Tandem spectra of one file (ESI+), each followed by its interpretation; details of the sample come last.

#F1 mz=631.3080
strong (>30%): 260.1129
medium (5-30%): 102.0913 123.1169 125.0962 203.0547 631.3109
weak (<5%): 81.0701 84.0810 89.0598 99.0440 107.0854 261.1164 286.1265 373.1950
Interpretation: Fragments with one fitting formula: 125.0962 C8H13O+, 123.1169 C9H15+, 102.0913 C5H12NO+. Eluted at 2.7 min.

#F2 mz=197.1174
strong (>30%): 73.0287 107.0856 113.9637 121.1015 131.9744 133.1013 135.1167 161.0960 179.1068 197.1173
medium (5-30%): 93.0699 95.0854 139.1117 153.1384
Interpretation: Tentative composition C11H17O3+. Eluted at 2.7 min.
Chance of each structure for C11H16O3 [M+H]+: Loliolide, CC1(C)CC(O)CC2(C)OC(=O)C=C12 10%; none of these 90%
Fragment ions: 73.0287: C3H5O2+; 93.0699: C7H9+; 95.0854: C7H11+; 107.0856: C8H11+ loss of C3H6O3; 121.1015: C9H13+ loss of C2H4O3; 133.1013: C10H13+ loss of CH2O2 + H2O; 135.1167: C10H15+ loss of CH2O3; 139.1117: C9H15O+ loss of C2H2O2; 161.0960: C11H13O+ loss of 2 H2O; 179.1068: C11H15O2+ loss of H2O; 197.1173: precursor

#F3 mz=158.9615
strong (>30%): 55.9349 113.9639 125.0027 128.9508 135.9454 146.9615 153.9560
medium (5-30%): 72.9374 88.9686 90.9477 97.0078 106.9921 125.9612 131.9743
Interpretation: Likely inorganic or metal-containing ion. Eluted at 2.7 min.

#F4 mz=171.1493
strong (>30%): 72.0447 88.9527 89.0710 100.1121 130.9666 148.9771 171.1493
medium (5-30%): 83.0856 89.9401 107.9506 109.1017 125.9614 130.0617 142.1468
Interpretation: Ion C9H19N2O+, likely [M+H]+ of C9H18N2O; structure open. Eluted at 2.8 min.

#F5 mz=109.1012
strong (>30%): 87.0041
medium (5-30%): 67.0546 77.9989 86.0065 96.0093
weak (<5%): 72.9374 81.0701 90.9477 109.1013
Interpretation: Ion formula C8H13+; adduct and structure open. This scan alone may not settle the call. Much of the strong signal is not assigned to this ion. Eluted at 2.8 min.

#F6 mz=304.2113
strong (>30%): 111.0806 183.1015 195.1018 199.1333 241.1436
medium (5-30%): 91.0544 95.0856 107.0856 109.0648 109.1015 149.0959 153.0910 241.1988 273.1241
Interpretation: Ion C15H30NO5+, likely [M+NH4]+ of C15H26O5; structure open. This scan alone may not settle the call. Eluted at 2.9 min.
Fragment ions: 91.0544: C7H7+; 95.0856: C7H11+; 107.0856: C8H11+; 109.0648: C7H9O+; 109.1015: C8H13+; 111.0806: C7H11O+; 149.0959: C10H13O+; 153.0910: C9H13O2+; 199.1333: C11H19O3+; 241.1436: C13H21O4+ loss of C2H9NO

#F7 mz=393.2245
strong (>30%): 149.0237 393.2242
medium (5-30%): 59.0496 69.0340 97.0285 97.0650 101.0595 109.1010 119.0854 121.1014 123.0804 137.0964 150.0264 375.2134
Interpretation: Tentative composition C20H34NaO6+. Eluted at 2.9 min.
Chance of each structure for C20H34O6 [M+Na]+: TXB2, CCCCCC(O)C=CC1OC(O)CC(O)C1CC=CCCCC(=O)O 39%; prostaglandin G1, CCCCCC(C=CC1C2CC(OO2)C1CCCCCCC(=O)O)OO 10%; none of these 51%
Fragment ions: 59.0496: C3H7O+; 69.0340: C4H5O+; 97.0285: C5H5O2+; 97.0650: C6H9O+; 101.0595: C5H9O2+; 109.1010: C8H13+; 119.0854: C9H11+; 121.1014: C9H13+; 123.0804: C8H11O+; 137.0964: C9H13O+; 149.0237: C8H5O3+; 375.2134: C20H32NaO5+ loss of H2O; 393.2242: precursor

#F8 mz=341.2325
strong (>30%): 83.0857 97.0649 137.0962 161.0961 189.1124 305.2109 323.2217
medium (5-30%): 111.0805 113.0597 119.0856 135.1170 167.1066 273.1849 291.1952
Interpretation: Tentatively the lipid FA 19:3;O3 (C19H32O5, [M+H]+). Eluted at 2.9 min.
Fragment ions: 83.0857: C6H11+; 97.0649: C6H9O+; 111.0805: C7H11O+; 113.0597: C6H9O2+; 119.0856: C9H11+; 135.1170: C10H15+; 137.0962: C9H13O+; 161.0961: C11H13O+; 167.1066: C10H15O2+; 189.1124: C9H17O4+; 273.1849: C18H25O2+ loss of CH8O3; 291.1952: C18H27O3+ loss of CH6O2; 305.2109: C19H29O3+ loss of 2 H2O; 323.2217: C19H31O4+ loss of H2O

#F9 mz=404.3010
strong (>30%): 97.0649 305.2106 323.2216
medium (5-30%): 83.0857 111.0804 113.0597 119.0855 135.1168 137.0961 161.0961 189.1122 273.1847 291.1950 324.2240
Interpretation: Ion C21H42NO6+, likely [M+NH4]+ of C21H38O6; structure open. Eluted at 2.9 min.
Fragment ions: 83.0857: C6H11+; 97.0649: C6H9O+; 111.0804: C7H11O+; 113.0597: C6H9O2+; 119.0855: C9H11+; 135.1168: C10H15+; 137.0961: C9H13O+; 161.0961: C11H13O+; 189.1122: C9H17O4+; 273.1847: C18H25O2+; 291.1950: C18H27O3+; 305.2106: C19H29O3+ loss of C2H13NO3; 323.2216: C19H31O4+ loss of C2H11NO2

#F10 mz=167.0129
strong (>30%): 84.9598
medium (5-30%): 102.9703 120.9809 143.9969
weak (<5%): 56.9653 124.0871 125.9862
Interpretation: Likely inorganic or metal-containing ion. Eluted at 2.9 min.

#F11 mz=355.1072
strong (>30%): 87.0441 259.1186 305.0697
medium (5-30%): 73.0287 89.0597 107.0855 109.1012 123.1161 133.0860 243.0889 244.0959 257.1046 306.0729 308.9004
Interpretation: Ion C14H19N4O5S+, likely [M+H]+ of C14H18N4O5S; structure open. This scan alone may not settle the call. Eluted at 3.0 min.
Fragment ions: 73.0287: C3H5O2+; 87.0441: C4H7O2+; 89.0597: C4H9O2+; 107.0855: C8H11+; 109.1012: C8H13+; 123.1161: C9H15+; 133.0860: C6H13O3+; 244.0959: C12H12N4O2+•; 257.1046: C13H13N4O2+ loss of CH6O3S; 259.1186: C13H15N4O2+ loss of CH4O3S; 305.0697: C13H13N4O3S+ loss of CH6O2

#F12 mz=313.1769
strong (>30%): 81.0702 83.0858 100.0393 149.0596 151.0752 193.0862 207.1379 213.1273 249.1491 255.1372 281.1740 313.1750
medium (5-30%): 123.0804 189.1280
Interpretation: Fragments with one fitting formula: 123.0804 C8H11O+, 100.0393 C4H6NO2+, 83.0858 C6H11+, 81.0702 C6H9+. Eluted at 3.0 min.

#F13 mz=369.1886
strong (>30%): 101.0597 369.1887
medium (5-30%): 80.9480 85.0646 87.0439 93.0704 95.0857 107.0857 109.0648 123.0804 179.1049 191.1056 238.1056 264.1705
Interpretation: Fragments with one fitting formula: 123.0804 C8H11O+, 109.0648 C7H9O+, 107.0857 C8H11+, 101.0597 C5H9O2+, 95.0857 C7H11+, 93.0704 C7H9+, 87.0439 C4H7O2+. Tentative formulas, best first: C17H30NaO7+ (score 0.12, explains 74%). Eluted at 3.0 min.

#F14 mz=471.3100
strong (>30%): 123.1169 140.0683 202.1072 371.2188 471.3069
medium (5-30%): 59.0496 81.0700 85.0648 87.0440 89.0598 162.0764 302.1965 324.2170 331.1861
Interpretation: Fragments with one fitting formula: 162.0764 C6H12NO4+, 123.1169 C9H15+, 89.0598 C4H9O2+, 87.0440 C4H7O2+, 85.0648 C5H9O+, 81.0700 C6H9+, 59.0496 C3H7O+. Often a marker: 89.0598 (polyethylene glycol unit); isomers are possible. Eluted at 3.0 min.

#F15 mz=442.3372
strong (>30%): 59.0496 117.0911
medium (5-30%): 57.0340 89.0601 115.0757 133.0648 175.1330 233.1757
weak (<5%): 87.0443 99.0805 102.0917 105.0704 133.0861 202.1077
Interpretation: Likely PPG (7), CC(O)COC(C)COC(C)COC(C)COC(C)COC(C)COC(C)CO (C21H44O8, [M+NH4]+). Eluted at 3.0 min.
Chance of each structure for C21H44O8 [M+NH4]+: PPG (7), CC(O)COC(C)COC(C)COC(C)COC(C)COC(C)COC(C)CO 83%; CC(O)COCC(C)OCC(C)OCC(C)OCC(C)OCC(C)OCC(C)O 3%; none of these 14%
Fragment ions: 57.0340: C3H5O+; 59.0496: C3H7O+; 87.0443: C4H7O2+; 89.0601: C4H9O2+ (*COC(C)CO); 115.0757: C6H11O2+; 117.0911: C6H13O2+; 133.0648: C9H9O+; 175.1330: C9H19O3+; 233.1757: C12H25O4+

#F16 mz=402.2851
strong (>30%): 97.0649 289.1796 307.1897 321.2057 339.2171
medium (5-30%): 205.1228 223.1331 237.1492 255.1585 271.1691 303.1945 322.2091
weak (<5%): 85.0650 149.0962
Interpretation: Ion C21H40NO6+, likely [M+NH4]+ of C21H36O6; structure open. Eluted at 3.1 min.
Fragment ions: 85.0650: C5H9O+; 97.0649: C6H9O+; 149.0962: C10H13O+; 205.1228: C13H17O2+; 255.1585: C14H23O4+; 271.1691: C18H23O2+; 289.1796: C18H25O3+; 303.1945: C19H27O3+ loss of C2H13NO3; 307.1897: C18H27O4+ loss of C3H13NO2; 321.2057: C19H29O4+ loss of C2H11NO2; 339.2171: C19H31O5+ loss of C2H9NO

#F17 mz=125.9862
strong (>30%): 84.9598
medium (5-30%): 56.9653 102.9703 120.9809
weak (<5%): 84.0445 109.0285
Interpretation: Reads as calcium adduct ion (CaC3H4NO2+). Eluted at 3.1 min.

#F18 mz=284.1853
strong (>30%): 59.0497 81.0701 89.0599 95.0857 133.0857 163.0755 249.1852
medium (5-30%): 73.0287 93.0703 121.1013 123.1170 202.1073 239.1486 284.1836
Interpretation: Ion formula C15H26NO4+; adduct and structure open. This scan alone may not settle the call. Eluted at 3.1 min.
Fragment ions: 59.0497: C3H7O+; 73.0287: C3H5O2+; 81.0701: C6H9+; 93.0703: C7H9+; 95.0857: C7H11+; 121.1013: C9H13+; 123.1170: C9H15+; 202.1073: C9H16NO4+ loss of C6H10; 284.1836: precursor

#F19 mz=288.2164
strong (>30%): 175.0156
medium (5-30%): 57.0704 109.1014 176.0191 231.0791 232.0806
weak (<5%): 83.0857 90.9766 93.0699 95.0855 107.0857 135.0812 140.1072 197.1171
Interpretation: Tentative composition C15H30NO4+. This scan alone may not settle the call. Much of the strong signal is not assigned to this ion. Eluted at 3.1 min.

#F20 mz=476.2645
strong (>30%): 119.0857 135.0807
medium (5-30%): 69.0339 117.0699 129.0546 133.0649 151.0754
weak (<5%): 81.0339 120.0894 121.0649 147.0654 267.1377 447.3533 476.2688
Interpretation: Tentative composition C26H38NO7+. Eluted at 3.2 min.
Fragment ions: 69.0339: C4H5O+; 117.0699: C9H9+; 119.0857: C9H11+; 129.0546: C6H9O3+; 133.0649: C9H9O+; 135.0807: C9H11O+; 151.0754: C9H11O2+; 476.2688: precursor

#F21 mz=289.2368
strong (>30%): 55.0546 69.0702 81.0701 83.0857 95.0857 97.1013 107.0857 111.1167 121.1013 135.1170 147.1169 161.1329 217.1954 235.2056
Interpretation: Ion C16H33O4+, likely [M+H]+ of C16H32O4; structure open. Likely class: Fatty Acyls. Eluted at 3.2 min.
Chance of each structure for C16H32O4 [M+H]+: 10,16-dihydroxyhexadecanoic acid, O=C(O)CCCCCCCCC(O)CCCCCCO 13%; 9,16-dihydroxy-palmitic acid, O=C(O)CCCCCCCC(O)CCCCCCCO 5%; 11,16-dihydroxyhexadecanoic acid, O=C(O)CCCCCCCCCC(O)CCCCCO 3%; none of these 79%
Fragment ions: 55.0546: C4H7+; 69.0702: C5H9+; 81.0701: C6H9+; 83.0857: C6H11+; 95.0857: C7H11+; 97.1013: C7H13+; 107.0857: C8H11+; 111.1167: C8H15+; 121.1013: C9H13+; 135.1170: C10H15+; 147.1169: C11H15+; 217.1954: C16H25+ loss of H8O4; 235.2056: C16H27O+ loss of 3 H2O

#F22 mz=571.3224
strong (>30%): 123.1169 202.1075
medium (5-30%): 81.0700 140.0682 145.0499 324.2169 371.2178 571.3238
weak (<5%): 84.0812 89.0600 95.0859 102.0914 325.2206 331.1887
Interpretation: Fragments with one fitting formula: 123.1169 C9H15+, 81.0700 C6H9+. Eluted at 3.2 min.

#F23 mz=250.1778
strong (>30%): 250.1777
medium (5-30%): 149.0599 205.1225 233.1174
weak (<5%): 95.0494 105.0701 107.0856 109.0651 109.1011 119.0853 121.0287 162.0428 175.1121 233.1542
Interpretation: Ion formula C13H25NNaO2+; adduct and structure open. Another ion of the same compound would help confirm this. Eluted at 3.2 min.

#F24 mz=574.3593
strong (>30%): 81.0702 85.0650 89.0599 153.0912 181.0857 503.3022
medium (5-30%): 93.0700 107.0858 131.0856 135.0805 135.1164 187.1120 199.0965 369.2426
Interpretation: Tentative composition C30H48N5O6+. The call may need more than this one scan. Eluted at 3.2 min.
Fragment ions: 81.0702: C6H9+; 85.0650: C5H9O+; 93.0700: C7H9+; 107.0858: C8H11+; 131.0856: C10H11+; 135.0805: C9H11O+; 135.1164: C10H15+; 153.0912: C9H13O2+; 181.0857: C10H13O3+; 187.1120: C13H15O+; 199.0965: C10H15O4+; 369.2426: C24H33O3+; 503.3022: C30H39N4O3+ loss of H9NO3

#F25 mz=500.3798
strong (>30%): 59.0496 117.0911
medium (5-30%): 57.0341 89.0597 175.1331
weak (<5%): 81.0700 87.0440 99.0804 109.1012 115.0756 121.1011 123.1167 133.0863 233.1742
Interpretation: Likely PPG (8), CC(O)COC(C)COC(C)COC(C)COC(C)COC(C)COC(C)COC(C)CO (C24H50O9, [M+NH4]+). Likely class: Organooxygen compounds. Eluted at 3.2 min.
Chance of each structure for C24H50O9 [M+NH4]+: PPG (8), CC(O)COC(C)COC(C)COC(C)COC(C)COC(C)COC(C)COC(C)CO 71%; CC(O)COC(C)COC(C)COC(C)COCC(C)OCC(C)OCC(C)OCC(C)O 6%; none of these 23%
Fragment ions: 57.0341: C3H5O+; 59.0496: C3H7O+; 89.0597: C4H9O2+ (*COC(C)CO); 109.1012: C8H13+; 117.0911: C6H13O2+; 133.0863: C6H13O3+; 175.1331: C9H19O3+; 233.1742: C12H25O4+

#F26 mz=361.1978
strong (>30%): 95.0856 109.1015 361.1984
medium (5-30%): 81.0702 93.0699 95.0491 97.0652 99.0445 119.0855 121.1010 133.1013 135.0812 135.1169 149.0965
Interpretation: Tentative composition C19H30NaO5+. Another ion of the same compound would help confirm this. Eluted at 3.3 min.
Fragment ions: 81.0702: C6H9+; 93.0699: C7H9+; 95.0491: C6H7O+; 95.0856: C7H11+; 97.0652: C6H9O+; 99.0445: C5H7O2+; 109.1015: C8H13+; 119.0855: C9H11+; 121.1010: C9H13+; 133.1013: C10H13+; 135.0812: C9H11O+; 135.1169: C10H15+; 149.0965: C10H13O+; 361.1984: precursor

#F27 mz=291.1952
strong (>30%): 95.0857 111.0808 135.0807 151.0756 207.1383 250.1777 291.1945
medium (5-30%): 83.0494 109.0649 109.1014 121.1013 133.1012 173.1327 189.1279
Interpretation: Ion formula C18H27O3+; adduct and structure open. Eluted at 3.3 min.
Fragment ions: 83.0494: C5H7O+; 95.0857: C7H11+; 109.0649: C7H9O+; 109.1014: C8H13+; 111.0808: C7H11O+; 121.1013: C9H13+; 133.1012: C10H13+; 135.0807: C9H11O+; 151.0756: C9H11O2+; 173.1327: C13H17+; 189.1279: C13H17O+; 207.1383: C13H19O2+ loss of C5H8O; 291.1945: precursor

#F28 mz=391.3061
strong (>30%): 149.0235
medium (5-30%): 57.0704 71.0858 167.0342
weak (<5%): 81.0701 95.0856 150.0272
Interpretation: Tentative composition C21H43O6+. This scan alone may not settle the call. Eluted at 3.3 min.

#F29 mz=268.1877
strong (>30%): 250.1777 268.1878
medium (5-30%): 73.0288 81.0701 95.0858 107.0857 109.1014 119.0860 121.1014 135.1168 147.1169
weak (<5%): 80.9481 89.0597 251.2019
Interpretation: Losses from the precursor: H2O to 250.1777. Fragments with one fitting formula: 89.0597 C4H9O2+, 73.0288 C3H5O2+. Tentative formulas, best first: C13H27NNaO3+ (score 0.24, explains 93%). Eluted at 3.3 min.

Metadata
Source given for the study: environmental samples
Instrument: Q Exactive
Preparation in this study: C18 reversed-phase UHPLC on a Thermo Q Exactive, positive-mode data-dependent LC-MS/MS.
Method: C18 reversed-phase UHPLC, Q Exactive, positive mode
Dataset: EMP 500 Metabolomics
Keywords: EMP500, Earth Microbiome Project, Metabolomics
